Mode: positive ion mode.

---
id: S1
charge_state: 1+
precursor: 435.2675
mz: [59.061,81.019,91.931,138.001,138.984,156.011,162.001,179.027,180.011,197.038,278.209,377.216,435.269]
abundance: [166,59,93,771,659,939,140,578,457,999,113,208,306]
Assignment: By mass alone: 59.061 C2H7N2+. Candidate ion formulas, none certain: C24H39N2O3S+ (87% of fragment height). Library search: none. Eluted at 6.5 min.

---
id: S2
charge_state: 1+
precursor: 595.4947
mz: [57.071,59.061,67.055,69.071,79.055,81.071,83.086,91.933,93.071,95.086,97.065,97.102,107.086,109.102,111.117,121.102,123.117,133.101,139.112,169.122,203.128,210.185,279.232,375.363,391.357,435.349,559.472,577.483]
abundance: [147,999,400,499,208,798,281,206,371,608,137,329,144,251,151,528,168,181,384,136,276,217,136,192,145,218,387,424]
ion: ["C4H9+",null,"C5H7+","C5H9+","C6H7+","C6H9+","C6H11+",null,"C7H9+","C7H11+","C6H9O+","C7H13+","C8H11+","C8H13+","C8H15+","C9H13+","C9H15+","C10H13+","C9H15O+","C10H17O2+","C10H19O4+",null,"C18H31O2+","C26H47O+","C26H47O2+","C27H47O4+","C36H63O4+","C36H65O5+"]
Assignment: Best ion formula, uncertain: C36H67O6+. Eluted at 6.6 min.

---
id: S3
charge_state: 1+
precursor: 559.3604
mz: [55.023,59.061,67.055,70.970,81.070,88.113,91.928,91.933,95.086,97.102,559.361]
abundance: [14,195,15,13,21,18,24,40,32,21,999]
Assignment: By mass alone: 97.102 C7H13+, 95.086 C7H11+, 88.113 C5H14N+, 81.070 C6H9+, 67.055 C5H7+, 59.061 C2H7N2+. No confident formula. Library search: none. Eluted at 6.5 min.

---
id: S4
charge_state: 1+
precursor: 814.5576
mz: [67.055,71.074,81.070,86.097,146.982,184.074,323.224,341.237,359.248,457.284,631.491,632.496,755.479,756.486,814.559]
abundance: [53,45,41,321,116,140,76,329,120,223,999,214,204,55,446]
ion: ["C5H7+",null,"C6H9+","C5H12N+","C2H5NaO4P+",null,"C19H31O4+",null,null,null,null,null,null,"C38H72NNaO10P+","C42H82NNaO10P+ (precursor)"]
Assignment: A weak lead: PC 34:1;O2, C42H82NO10P, [M+Na]+. Eluted at 6.6 min.

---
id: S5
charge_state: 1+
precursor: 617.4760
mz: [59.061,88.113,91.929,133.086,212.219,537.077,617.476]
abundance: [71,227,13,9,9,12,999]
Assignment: Best ion formula, uncertain: C36H66NaO6+. This scan alone may not settle the call. Eluted at 6.6 min.

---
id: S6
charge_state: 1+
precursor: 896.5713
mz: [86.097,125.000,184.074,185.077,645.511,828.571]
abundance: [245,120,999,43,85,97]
ion: ["C5H12N+","C2H6O4P+",null,null,"C40H69O6+",null]
Assignment: Likely the lipid PC 44:11;O (C52H82NO9P, [M+H]+). Eluted at 6.5 min.

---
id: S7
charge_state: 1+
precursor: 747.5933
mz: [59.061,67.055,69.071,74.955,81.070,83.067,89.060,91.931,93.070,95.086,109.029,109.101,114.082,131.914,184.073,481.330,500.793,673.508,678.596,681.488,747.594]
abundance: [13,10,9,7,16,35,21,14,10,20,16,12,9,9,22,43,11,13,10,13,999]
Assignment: By mass alone: 109.101 C8H13+, 95.086 C7H11+, 93.070 C7H9+, 89.060 C4H9O2+, 81.070 C6H9+, 69.071 C5H9+, 67.055 C5H7+, 59.061 C2H7N2+. No confident formula. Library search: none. Eluted at 6.6 min.

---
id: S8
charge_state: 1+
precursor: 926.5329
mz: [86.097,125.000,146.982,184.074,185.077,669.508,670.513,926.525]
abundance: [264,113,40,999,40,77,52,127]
ion: ["C5H12N+",null,null,null,null,null,null,"C50H82KNO10P+ (precursor)"]
Assignment: Best ion formula, uncertain: C50H82KNO10P+. Eluted at 6.7 min.

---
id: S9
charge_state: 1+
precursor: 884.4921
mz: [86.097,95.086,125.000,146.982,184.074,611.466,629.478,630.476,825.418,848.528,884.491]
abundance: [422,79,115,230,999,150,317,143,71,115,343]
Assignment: By mass alone: 95.086 C7H11+, 86.097 C5H12N+. No confident formula. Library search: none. Eluted at 6.7 min.

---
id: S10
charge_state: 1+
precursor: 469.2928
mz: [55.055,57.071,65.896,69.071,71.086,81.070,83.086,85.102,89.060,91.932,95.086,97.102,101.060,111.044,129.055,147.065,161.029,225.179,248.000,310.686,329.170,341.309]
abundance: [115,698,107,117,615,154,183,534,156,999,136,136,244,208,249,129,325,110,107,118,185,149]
ion: ["C4H7+","C4H9+",null,"C5H9+","C5H11+","C6H9+","C6H11+","C6H13+",null,null,"C7H11+","C7H13+","C5H9O2+","C6H7O2+","C6H9O3+","C6H11O4+",null,null,null,null,null,"C21H41O3+"]
Assignment: Best ion formula, uncertain: C24H46KO6+. Eluted at 6.7 min.

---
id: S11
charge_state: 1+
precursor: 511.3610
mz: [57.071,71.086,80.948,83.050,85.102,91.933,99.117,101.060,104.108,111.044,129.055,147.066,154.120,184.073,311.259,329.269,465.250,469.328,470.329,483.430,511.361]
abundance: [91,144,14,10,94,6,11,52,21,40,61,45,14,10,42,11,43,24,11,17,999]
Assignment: By mass alone: 104.108 C5H14NO+, 99.117 C7H15+, 85.102 C6H13+, 71.086 C5H11+, 57.071 C4H9+. No confident formula. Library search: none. Eluted at 6.6 min.

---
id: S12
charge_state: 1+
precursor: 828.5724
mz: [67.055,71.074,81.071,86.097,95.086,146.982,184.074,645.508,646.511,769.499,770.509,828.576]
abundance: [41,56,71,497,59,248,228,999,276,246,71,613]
ion: ["C5H7+",null,"C6H9+","C5H12N+","C7H11+","C2H5NaO4P+",null,null,null,"C40H75NaO10P+",null,"C43H84NNaO10P+ (precursor)"]
Assignment: A weak lead: PC 35:1;O2, C43H84NO10P, [M+Na]+. Eluted at 6.6 min.

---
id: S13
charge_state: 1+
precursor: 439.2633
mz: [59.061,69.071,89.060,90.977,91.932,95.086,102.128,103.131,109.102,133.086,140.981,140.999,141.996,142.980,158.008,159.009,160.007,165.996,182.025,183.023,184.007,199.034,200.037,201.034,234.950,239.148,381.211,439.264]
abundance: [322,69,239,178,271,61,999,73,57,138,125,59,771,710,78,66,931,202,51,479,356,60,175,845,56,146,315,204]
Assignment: By mass alone: 109.102 C8H13+, 102.128 C6H16N+, 95.086 C7H11+, 89.060 C4H9O2+, 69.071 C5H9+, 59.061 C2H7N2+. No confident formula. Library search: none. Eluted at 6.5 min.

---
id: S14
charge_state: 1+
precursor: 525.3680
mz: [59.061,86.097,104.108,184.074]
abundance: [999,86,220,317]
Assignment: By mass alone: 104.108 C5H14NO+, 86.097 C5H12N+, 59.061 C2H7N2+. Candidate ion formulas, none certain: C32H49N2O4+ (93% of fragment height). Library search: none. Eluted at 6.5 min.

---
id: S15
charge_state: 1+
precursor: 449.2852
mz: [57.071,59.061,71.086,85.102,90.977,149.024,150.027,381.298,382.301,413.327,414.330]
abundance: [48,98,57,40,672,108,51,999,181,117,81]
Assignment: By mass alone: 71.086 C5H11+, 59.061 C2H7N2+. No confident formula. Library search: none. Eluted at 6.6 min.

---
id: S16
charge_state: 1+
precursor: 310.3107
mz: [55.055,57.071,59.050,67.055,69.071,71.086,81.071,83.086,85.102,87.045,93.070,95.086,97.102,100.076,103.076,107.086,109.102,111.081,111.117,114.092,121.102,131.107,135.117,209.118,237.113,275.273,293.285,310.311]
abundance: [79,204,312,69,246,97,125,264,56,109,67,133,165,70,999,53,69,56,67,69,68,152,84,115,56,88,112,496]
ion: ["C4H7+","C4H9+","C3H7O+","C5H7+","C5H9+","C5H11+","C6H9+","C6H11+","C6H13+",null,"C7H9+","C7H11+","C7H13+","C5H10NO+",null,"C8H11+","C8H13+","C7H11O+","C8H15+","C6H12NO+","C9H13+",null,"C10H15+",null,null,"C20H35+","C20H37O+","C20H40NO+ (precursor)"]
Assignment: Composition C20H40NO+; not identified further. Eluted at 6.5 min.

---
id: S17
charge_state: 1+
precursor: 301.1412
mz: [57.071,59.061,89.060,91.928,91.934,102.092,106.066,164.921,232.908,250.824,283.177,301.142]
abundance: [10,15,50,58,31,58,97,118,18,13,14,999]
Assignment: By mass alone: 106.066 C7H8N+, 89.060 C4H9O2+, 59.061 C2H7N2+, 57.071 C4H9+. No confident formula. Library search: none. Eluted at 6.5 min.

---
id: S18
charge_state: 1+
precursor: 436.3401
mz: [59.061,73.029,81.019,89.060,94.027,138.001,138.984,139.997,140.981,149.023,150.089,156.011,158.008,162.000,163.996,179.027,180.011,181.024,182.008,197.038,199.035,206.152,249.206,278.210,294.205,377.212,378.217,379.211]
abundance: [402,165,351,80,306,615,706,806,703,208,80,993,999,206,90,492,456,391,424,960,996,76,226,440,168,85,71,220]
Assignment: Best ion formula, uncertain: C26H46NO4+. This scan alone may not settle the call. Much of the strong signal is not assigned to this ion. Eluted at 6.5 min.

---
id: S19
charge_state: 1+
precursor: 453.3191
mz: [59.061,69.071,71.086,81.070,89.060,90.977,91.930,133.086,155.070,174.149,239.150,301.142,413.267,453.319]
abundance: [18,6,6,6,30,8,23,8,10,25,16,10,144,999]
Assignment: Best ion formula, uncertain: C24H46NaO6+. This scan alone may not settle the call. Eluted at 6.6 min.

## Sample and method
Organism or sample type: Homo sapiens
Acquired on: Q-Exactive
Preparation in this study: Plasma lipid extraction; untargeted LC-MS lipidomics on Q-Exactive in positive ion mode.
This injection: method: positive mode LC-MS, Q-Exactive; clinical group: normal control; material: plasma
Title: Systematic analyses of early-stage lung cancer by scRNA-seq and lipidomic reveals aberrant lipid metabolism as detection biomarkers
